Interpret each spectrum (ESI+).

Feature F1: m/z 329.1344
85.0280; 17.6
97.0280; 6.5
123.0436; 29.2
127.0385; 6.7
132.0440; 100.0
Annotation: [M+NH4]+ of C14H17NO7; a weak lead is Dhurrin, N#CC(OC1OC(CO)C(O)C(O)C1O)c1ccc(O)cc1 or something close to it. (p = 0.69). RT = 5.8 min.
Chance of each structure for C14H17NO7 [M+NH4]+: Dhurrin, N#CC(OC1OC(CO)C(O)C(O)C1O)c1ccc(O)cc1: 0.69; something else: 0.31
Peak assignments: 85.0280 C4H5O2+; 97.0280 C5H5O2+; 123.0436 C7H7O2+; 127.0385 C6H7O3+; 132.0440 C8H6NO+ (C6H15NO6 lost)

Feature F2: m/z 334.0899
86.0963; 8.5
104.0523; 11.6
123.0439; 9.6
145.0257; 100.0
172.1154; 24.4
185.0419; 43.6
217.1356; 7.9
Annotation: Likely Dhurrin, N#CC(OC1OC(CO)C(O)C(O)C1O)c1ccc(O)cc1 or a close isomer (C14H17NO7, [M+Na]+). (p = 0.74). RT = 5.8 min.
Chance of each structure for C14H17NO7 [M+Na]+: Dhurrin, N#CC(OC1OC(CO)C(O)C(O)C1O)c1ccc(O)cc1: 0.74; p-Glucosyloxymandelonitrile, N#CC(O)c1ccc(OC2OC(CO)C(O)C(O)C2O)cc1: 0.04; something else: 0.22
Peak assignments: 86.0963 C5H12N+; 123.0439 C7H7O2+; 145.0257 C7H6NaO2+ (C7H11NO5 lost); 185.0419 C6H10NaO5+ (C8H7NO2 lost)

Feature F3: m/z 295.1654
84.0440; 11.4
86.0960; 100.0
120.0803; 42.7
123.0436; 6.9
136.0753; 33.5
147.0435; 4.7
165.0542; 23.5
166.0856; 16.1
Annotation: [M+H]+ of C15H22N2O4; a weak lead is H-Leu-Tyr-OH, CC(C)CC(N)C(=O)NC(Cc1ccc(O)cc1)C(=O)O or something close to it. Likely class: Carboxylic acids and derivatives. (p = 0.55). RT = 5.8 min.
Chance of each structure for C15H22N2O4 [M+H]+: H-Leu-Tyr-OH, CC(C)CC(N)C(=O)NC(Cc1ccc(O)cc1)C(=O)O: 0.55; Ile-Tyr, CCC(C)C(N)C(=O)NC(Cc1ccc(O)cc1)C(=O)O: 0.09; something else: 0.36
Peak assignments: 84.0440 C4H6NO+; 86.0960 C5H12N+; 120.0803 C8H10N+ (C7H13NO4 lost); 123.0436 C7H7O2+ (C8H16N2O2 lost); 136.0753 C8H10NO+ (C7H13NO3 lost); 147.0435 C9H7O2+ (C6H16N2O2 lost); 165.0542 C9H9O3+ (C6H14N2O lost); 166.0856 C9H12NO2+ (C6H11NO2 lost)

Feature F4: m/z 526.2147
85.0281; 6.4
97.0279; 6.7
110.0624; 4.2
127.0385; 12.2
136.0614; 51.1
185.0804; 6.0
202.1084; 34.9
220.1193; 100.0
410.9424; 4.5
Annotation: Likely formula C22H31N5O10 ([M+H]+, ion C22H32N5O10+). (p = 0.76). RT = 5.9 min.
Peak assignments: 85.0281 C4H5O2+; 97.0279 C5H5O2+; 127.0385 C6H7O3+; 136.0614 C5H6N5+; 185.0804 C9H13O4+; 202.1084 C10H12N5+; 220.1193 C10H14N5O+

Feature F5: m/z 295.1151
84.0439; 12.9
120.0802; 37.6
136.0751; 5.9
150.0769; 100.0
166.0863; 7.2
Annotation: Tentative composition C11H15N6O4+. (p = 0.56). RT = 6.0 min.
Chance of each structure for C11H14N6O4 [M+H]+: CNc1ncnc2c1ncn2C1OC(C(=O)O)C(N)C1O: 0.16; CC(O)C(NC(=O)N(C)c1ncnc2nc[nH]c12)C(=O)O: 0.04; something else: 0.80
Peak assignments: 84.0439 C4H6NO+; 120.0802 C8H10N+ (C3H5N5O4 lost); 136.0751 C8H10NO+ (C3H5N5O3 lost); 150.0769 C6H8N5+ (C5H7NO4 lost)

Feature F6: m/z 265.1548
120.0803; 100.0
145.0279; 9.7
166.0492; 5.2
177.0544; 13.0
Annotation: [M+H]+ of C14H20N2O3; a weak lead is Phenylalanylvaline, CC(C)C(NC(=O)C(N)Cc1ccccc1)C(=O)O or something close to it. Likely class: Carboxylic acids and derivatives. (p = 0.50). RT = 6.2 min.
Chance of each structure for C14H20N2O3 [M+H]+: Phenylalanylvaline, CC(C)C(NC(=O)C(N)Cc1ccccc1)C(=O)O: 0.50; something else: 0.50
Peak assignments: 120.0803 C8H10N+ (C6H11NO3 lost); 145.0279 C9H5O2+ (C5H16N2O lost); 166.0492 C8H8NO3+ (C6H13N lost); 177.0544 C10H9O3+ (C4H12N2 lost)

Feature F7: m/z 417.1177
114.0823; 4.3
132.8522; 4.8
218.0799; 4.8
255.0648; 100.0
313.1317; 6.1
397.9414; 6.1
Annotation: Likely formula C21H20O9 ([M+H]+, ion C21H21O9+). (p = 0.81). RT = 6.3 min.
Chance of each structure for C21H20O9 [M+H]+: Daidzin, O=c1c(-c2ccc(O)cc2)coc2cc(OC3OC(CO)C(O)C(O)C3O)ccc12: 0.32; something else: 0.68
Peak assignments: 255.0648 C15H11O4+ (C6H10O5 lost)

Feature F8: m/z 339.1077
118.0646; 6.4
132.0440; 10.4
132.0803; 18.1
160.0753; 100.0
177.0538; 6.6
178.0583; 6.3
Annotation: Ion formula C16H19O8+; adduct and structure open. This scan alone may not settle the call. Some main peaks are unassigned, so the spectrum may be mixed. RT = 6.4 min

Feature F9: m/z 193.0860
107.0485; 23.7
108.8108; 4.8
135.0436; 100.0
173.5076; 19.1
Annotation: Ion formula C11H13O3+; adduct and structure open. (p = 1.00). RT = 6.5 min.
Chance of each structure for C11H12O3 [M+H]+: Piperonyl acetone, CC(=O)CCc1ccc2c(c1)OCO2: 0.16; 2,2-dimethyl-4H-1,3-benzodioxine-6-carbaldehyde, CC1(C)OCc2cc(C=O)ccc2O1: 0.04; something else: 0.80
Peak assignments: 107.0485 C7H7O+ (C4H6O2 lost); 135.0436 C8H7O2+ (C3H6O lost)

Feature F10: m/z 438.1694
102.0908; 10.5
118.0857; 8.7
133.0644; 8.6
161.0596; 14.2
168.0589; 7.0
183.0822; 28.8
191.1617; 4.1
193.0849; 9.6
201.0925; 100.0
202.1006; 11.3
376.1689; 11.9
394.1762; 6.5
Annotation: By mass alone: 118.0857 C5H12NO2+, 102.0908 C5H12NO+. RT = 6.5 min

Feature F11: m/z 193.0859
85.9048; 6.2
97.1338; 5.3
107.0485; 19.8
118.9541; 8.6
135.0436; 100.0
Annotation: Likely formula C11H12O3 ([M+H]+, ion C11H13O3+). (p = 0.89). RT = 6.6 min.
Chance of each structure for C11H12O3 [M+H]+: Piperonyl acetone, CC(=O)CCc1ccc2c(c1)OCO2: 0.26; Helional, CC(C=O)Cc1ccc2c(c1)OCO2: 0.05; something else: 0.69
Peak assignments: 107.0485 C7H7O+ (C4H6O2 lost); 135.0436 C8H7O2+ (C3H6O lost)

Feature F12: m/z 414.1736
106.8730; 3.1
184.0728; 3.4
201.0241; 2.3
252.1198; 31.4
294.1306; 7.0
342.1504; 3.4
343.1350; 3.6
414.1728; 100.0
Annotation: Tentative composition C17H29NNaO9+. (p = 0.68). RT = 6.6 min.
Peak assignments: 201.0241 C4H9O9+; 252.1198 C11H19NNaO4+ (C6H10O5 lost); 294.1306 C13H21NNaO5+ (C4H8O4 lost); 342.1504 C14H25NNaO7+ (C3H4O2 lost); 343.1350 C14H24NaO8+ (C3H5NO lost); 414.1728 C17H29NNaO9+ precursor

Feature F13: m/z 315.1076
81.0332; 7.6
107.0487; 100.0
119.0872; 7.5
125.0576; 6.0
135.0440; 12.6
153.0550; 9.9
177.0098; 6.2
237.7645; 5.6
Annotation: Likely formula C14H18O8 ([M+H]+, ion C14H19O8+). (p = 0.71). RT = 6.6 min.
Peak assignments: 81.0332 C5H5O+; 107.0487 C7H7O+; 135.0440 C8H7O2+ (C6H12O6 lost); 153.0550 C8H9O3+ (C6H10O5 lost)

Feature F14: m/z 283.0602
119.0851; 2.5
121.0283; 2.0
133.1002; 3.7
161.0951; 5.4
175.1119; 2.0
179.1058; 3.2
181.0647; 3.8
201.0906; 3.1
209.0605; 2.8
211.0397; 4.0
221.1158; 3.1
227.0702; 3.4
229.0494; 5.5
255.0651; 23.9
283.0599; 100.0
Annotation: Tentative composition C16H11O5+. (p = 0.82). RT = 6.7 min.
Peak assignments: 121.0283 C7H5O2+ (C9H6O3 lost); 181.0647 C13H9O+ (C3H2O4 lost); 227.0702 C14H11O3+ (C2O2 lost); 229.0494 C13H9O4+ (C3H2O lost); 255.0651 C15H11O4+ (CO lost); 283.0599 C16H11O5+ precursor

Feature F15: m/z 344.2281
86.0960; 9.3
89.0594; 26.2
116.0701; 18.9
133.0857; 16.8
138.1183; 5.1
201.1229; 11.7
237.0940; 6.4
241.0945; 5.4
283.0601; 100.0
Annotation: Ion formula C14H34NO8+; adduct and structure open. Some main peaks are unassigned, so the spectrum may be mixed. RT = 6.8 min

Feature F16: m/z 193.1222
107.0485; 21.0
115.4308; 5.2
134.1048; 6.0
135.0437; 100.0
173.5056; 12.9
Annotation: Likely formula C12H16O2 ([M+H]+, ion C12H17O2+). (p = 0.87). RT = 6.8 min.
Chance of each structure for C12H16O2 [M+H]+: Benzyl isovalerate, CC(C)CC(=O)OCc1ccccc1: 0.14; something else: 0.86
Peak assignments: 107.0485 C7H7O+ (C5H10O lost); 135.0437 C8H7O2+ (C4H10 lost)

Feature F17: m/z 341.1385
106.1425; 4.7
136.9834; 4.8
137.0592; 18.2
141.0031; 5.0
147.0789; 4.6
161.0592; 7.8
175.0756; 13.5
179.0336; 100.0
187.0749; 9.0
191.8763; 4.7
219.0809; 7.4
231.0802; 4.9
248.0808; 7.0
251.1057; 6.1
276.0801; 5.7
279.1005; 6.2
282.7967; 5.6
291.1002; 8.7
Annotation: Likely formula C20H20O5 ([M+H]+, ion C20H21O5+). (p = 0.72). RT = 6.9 min.
Peak assignments: 137.0592 C8H9O2+; 161.0592 C10H9O2+ (C10H12O3 lost); 175.0756 C11H11O2+ (C9H10O3 lost); 179.0336 C9H7O4+ (C11H14O lost); 187.0749 C12H11O2+ (C8H10O3 lost); 231.0802 C17H11O+ (C3H10O4 lost); 251.1057 C17H15O2+ (C3H6O3 lost); 279.1005 C18H15O3+ (C2H6O2 lost); 291.1002 C19H15O3+ (CH6O2 lost)

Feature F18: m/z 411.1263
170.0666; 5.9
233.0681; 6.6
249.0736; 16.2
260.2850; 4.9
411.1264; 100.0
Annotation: Likely formula C17H24O10 ([M+Na]+, ion C17H24NaO10+). RT = 6.9 min

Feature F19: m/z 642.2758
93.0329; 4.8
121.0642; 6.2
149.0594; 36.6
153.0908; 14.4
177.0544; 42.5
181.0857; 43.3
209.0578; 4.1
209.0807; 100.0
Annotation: Likely formula C30H40O14 ([M+NH4]+, ion C30H44NO14+). (p = 0.90). RT = 6.9 min.
Peak assignments: 93.0329 C6H5O+; 121.0642 C8H9O+; 149.0594 C9H9O2+; 153.0908 C9H13O2+; 177.0544 C10H9O3+; 181.0857 C10H13O3+; 209.0807 C11H13O4+

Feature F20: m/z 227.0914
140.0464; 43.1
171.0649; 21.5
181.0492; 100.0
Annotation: [M+H]+ of C11H14O5; a weak lead is COc1cc(C(=O)CCO)cc(OC)c1O or something close to it. Likely class: Organooxygen compounds. (p = 0.52). RT = 7.0 min.
Chance of each structure for C11H14O5 [M+H]+: COc1cc(C(=O)CCO)cc(OC)c1O: 0.38; 3-hydroxy-1-(3-hydroxy-4,5-dimethoxyphenyl)propan-1-one, COc1cc(C(=O)CCO)cc(O)c1OC: 0.04; something else: 0.58
Peak assignments: 140.0464 C7H8O3+•; 171.0649 C8H11O4+ (C3H4O lost); 181.0492 C9H9O4+ (C2H6O lost)

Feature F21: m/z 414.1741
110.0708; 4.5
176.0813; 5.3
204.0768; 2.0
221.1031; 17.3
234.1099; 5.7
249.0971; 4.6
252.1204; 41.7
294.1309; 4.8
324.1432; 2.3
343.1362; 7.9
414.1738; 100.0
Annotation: Likely formula C17H29NO9 ([M+Na]+, ion C17H29NNaO9+). (p = 0.76). RT = 7.0 min.
Peak assignments: 221.1031 C12H15NO3+•; 234.1099 C11H17NNaO3+ (C6H12O6 lost); 249.0971 C11H16NNaO4+•; 252.1204 C11H19NNaO4+ (C6H10O5 lost); 294.1309 C13H21NNaO5+ (C4H8O4 lost); 324.1432 C16H22NO6+ (CH7NaO3 lost); 343.1362 C14H24NaO8+ (C3H5NO lost); 414.1738 C17H29NNaO9+ precursor

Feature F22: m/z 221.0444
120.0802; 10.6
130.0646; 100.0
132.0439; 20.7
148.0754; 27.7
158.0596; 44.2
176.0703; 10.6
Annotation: Not annotated. RT = 7.1 min

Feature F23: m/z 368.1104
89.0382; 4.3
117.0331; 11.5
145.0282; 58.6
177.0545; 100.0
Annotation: Formula candidates: C18H19NNaO6+ (score 0.43, explains 96%); C13H23NO9P+ (score 0.12, explains 100%). RT = 7.2 min

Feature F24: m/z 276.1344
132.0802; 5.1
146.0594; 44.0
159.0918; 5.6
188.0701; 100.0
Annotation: Likely formula C14H17N3O3 ([M+H]+, ion C14H18N3O3+). Likely class: Carboxylic acids and derivatives. (p = 0.75). RT = 7.2 min.
Chance of each structure for C14H17N3O3 [M+H]+: Alanyl-tryptophan, CC(N)C(=O)NC(Cc1c[nH]c2ccccc12)C(=O)O: 0.39; something else: 0.61
Peak assignments: 132.0802 C9H10N+ (C5H8N2O3 lost); 146.0594 C9H8NO+ (C5H10N2O2 lost); 159.0918 C10H11N2+ (C4H7NO3 lost); 188.0701 C11H10NO2+ (C3H8N2O lost)

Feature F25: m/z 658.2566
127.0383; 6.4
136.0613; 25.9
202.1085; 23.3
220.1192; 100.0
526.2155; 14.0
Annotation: By mass alone: 136.0613 C5H6N5+, 127.0383 C6H7O3+. Often a marker: 136.0613 (protonated adenine); isomers are possible. Formula candidates: C27H40N5O14+ (score 0.14, explains 85%). RT = 7.3 min

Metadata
Sample origin: Sorghum bicolor
Mass spectrometer: Orbitrap Fusion
Study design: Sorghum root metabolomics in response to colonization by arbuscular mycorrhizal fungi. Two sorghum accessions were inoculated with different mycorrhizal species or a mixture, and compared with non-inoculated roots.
Preparation in this study: Roots ground under dry ice, methanol-chloroform-water extraction, polar phase concentrated 5x; Acquity HSS T3 UPLC, water/acetonitrile with formic acid, Orbitrap Fusion, positive ESI, data-dependent HCD MS2.
Material: root
Method: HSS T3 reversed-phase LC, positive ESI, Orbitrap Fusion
Strain: accession PI29
Study: Sorghum Root Metabolomics
Tags: Sorghum, root, plant
